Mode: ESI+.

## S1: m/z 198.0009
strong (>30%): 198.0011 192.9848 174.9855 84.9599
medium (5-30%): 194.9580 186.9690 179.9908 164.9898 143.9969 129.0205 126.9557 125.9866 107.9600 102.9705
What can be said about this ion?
Reads as inorganic or metal-containing ion. It comes off at 0.6 min.

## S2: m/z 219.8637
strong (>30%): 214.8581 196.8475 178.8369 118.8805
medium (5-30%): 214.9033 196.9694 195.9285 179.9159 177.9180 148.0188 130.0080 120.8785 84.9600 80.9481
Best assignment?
Reads as inorganic or metal-containing ion. It comes off at 0.6 min.

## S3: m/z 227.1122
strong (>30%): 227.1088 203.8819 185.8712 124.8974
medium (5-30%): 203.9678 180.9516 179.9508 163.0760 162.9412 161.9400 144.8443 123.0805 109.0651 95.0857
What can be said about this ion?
Fragments with one fitting formula: 109.0651 C7H9O+. It comes off at 0.7 min.

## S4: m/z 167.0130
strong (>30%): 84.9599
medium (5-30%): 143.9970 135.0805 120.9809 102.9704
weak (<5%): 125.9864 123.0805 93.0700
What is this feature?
Reads as inorganic or metal-containing ion. It comes off at 0.7 min.

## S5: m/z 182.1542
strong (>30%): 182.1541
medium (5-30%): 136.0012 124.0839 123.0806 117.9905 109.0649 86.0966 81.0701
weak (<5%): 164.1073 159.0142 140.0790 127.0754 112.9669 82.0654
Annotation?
Ion C11H20NO+, likely [M+H]+ of C11H19NO; structure open. It comes off at 0.7 min.

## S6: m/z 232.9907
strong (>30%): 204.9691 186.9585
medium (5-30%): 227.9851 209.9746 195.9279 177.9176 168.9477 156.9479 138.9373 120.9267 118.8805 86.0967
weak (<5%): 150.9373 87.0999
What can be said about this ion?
Reads as inorganic or metal-containing ion. It comes off at 0.7 min.

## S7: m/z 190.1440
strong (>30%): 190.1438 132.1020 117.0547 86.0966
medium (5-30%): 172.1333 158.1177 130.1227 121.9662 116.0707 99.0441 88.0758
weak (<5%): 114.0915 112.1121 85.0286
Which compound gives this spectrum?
Mass differences fit H2O to 172.1333, CH4O to 158.1177. Best ion formula, uncertain: C9H20NO3+. This spectrum alone may not be enough to confirm it. It comes off at 0.9 min.

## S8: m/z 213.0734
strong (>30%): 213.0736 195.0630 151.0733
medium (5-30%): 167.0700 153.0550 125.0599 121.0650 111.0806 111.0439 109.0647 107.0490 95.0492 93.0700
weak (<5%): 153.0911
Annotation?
Mass differences fit H2O to 195.0630. Fragments with one fitting formula: 111.0806 C7H11O+. It comes off at 1.2 min.

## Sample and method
Source given for the study: environmental samples
Mass spectrometer: Q Exactive
Preparation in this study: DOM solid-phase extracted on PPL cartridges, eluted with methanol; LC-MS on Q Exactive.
Extract: PPL solid-phase extraction, methanol
Material: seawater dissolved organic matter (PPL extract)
Setting: water depth 150 m
Data set: DOM - Patagonia Fjord
